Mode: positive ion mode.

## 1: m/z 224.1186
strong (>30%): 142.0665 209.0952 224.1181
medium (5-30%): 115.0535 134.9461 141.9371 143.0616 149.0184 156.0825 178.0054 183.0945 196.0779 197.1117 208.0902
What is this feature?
Ion formula probably C14H14N3+. Much of the strong signal is not assigned to this ion. Observed at 4.9 min.

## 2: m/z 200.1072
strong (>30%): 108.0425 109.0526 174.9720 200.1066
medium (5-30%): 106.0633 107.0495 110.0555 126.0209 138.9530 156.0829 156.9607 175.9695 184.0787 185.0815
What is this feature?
Ion C13H14NO+, likely [M+H]+ of C13H13NO; structure open. Much of the strong signal is not assigned to this ion. Observed at 5.1 min.

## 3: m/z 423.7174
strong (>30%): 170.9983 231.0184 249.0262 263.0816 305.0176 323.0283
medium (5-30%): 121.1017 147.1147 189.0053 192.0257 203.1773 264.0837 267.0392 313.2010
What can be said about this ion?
Low-mass fragments fit 121.1017 C9H13+. Observed at 5.5 min.

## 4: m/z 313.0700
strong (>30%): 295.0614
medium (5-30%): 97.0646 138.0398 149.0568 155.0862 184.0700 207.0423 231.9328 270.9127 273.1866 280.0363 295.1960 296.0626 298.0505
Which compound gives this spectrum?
Ion formula probably C17H13O6+. Much of the strong signal is not assigned to this ion. Observed at 5.6 min.

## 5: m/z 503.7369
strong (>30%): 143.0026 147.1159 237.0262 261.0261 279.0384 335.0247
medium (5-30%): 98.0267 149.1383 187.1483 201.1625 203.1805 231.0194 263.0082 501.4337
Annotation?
Low-mass fragments fit 147.1159 C11H15+. Observed at 5.6 min.

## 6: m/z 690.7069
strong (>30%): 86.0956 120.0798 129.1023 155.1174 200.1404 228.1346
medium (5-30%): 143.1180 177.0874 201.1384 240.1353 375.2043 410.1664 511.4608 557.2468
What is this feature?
Low-mass fragments fit 143.1180 C7H15N2O+, 129.1023 C6H13N2O+, 120.0798 C8H10N+, 86.0956 C5H12N+. Observed at 5.7 min.

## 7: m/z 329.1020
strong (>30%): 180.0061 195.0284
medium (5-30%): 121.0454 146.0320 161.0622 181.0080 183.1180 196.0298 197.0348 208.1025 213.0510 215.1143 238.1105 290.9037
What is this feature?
Ion C18H17O6+, likely [M+H]+ of C18H16O6; structure open. Observed at 5.8 min.

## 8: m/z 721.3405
strong (>30%): 127.0391 [C6H7O3+] 225.0174
medium (5-30%): 97.0412 98.9834 109.0293 128.0433 145.0471 [C4H10NaO4+] 207.0034 226.0220 243.0254 [C11H8NaO5+] 259.0167 299.2577 [C18H35O3+] 300.2600 630.8339
Which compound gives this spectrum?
Ion formula probably C35H54NaO14+. Estimated probability 0.90. Observed at 5.9 min.

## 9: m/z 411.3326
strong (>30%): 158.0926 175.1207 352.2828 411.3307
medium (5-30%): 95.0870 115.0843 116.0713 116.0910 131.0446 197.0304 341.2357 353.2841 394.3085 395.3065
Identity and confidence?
Ion formula probably C22H43N4O3+. Much of the strong signal is not assigned to this ion. Observed at 5.9 min.

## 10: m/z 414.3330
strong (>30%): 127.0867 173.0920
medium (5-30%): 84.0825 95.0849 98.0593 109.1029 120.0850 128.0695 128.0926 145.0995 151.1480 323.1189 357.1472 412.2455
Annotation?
Ion formula probably C22H44N3O4+. Observed at 6.5 min.

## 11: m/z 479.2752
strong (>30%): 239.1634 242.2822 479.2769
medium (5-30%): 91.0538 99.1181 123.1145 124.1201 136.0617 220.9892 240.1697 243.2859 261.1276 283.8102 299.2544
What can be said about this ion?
Low-mass fragments fit 91.0538 C7H7+. Observed at 6.6 min.

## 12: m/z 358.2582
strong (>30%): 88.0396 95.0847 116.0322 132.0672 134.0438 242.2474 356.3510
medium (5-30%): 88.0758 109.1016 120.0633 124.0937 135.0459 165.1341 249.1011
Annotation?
Ion C19H36NO5+, likely [M+H]+ of C19H35NO5; structure open. Much of the strong signal is not assigned to this ion. Observed at 6.8 min.

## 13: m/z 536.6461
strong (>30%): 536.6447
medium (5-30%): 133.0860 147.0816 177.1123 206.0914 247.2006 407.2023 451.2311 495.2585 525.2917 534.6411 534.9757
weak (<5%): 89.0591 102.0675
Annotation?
Low-mass fragments fit 133.0860 C6H13O3+, 89.0591 C4H9O2+. Observed at 7.0 min.

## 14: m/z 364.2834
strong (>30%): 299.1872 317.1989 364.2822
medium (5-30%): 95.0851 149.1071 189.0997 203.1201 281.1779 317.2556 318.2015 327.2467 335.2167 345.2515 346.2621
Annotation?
Ion formula probably C20H39NNaO3+. This ion alone may not settle the call. Much of the strong signal is not assigned to this ion. Observed at 8.0 min.

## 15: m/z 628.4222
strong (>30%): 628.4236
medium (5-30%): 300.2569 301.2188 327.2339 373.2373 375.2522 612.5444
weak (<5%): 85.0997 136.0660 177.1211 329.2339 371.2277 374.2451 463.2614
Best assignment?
Unassigned. Observed at 8.4 min.

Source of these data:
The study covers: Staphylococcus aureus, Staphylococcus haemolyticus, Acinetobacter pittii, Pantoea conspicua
Acquired on: maXis
Study design: Bacterial isolates from the International Space Station were extracted with 50% methanol and profiled by C18 LC-MS/MS in positive mode. The study pairs metabolomic data with metagenomes of each isolate. Runs include isolate samples, solvent and resuspension buffer blanks.
Material: bacterial isolate extract
Method: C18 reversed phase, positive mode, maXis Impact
Extract: 50% methanol
Title: Metabolome vs Metagenome Project
Tags: Bacteria, ISS
Repository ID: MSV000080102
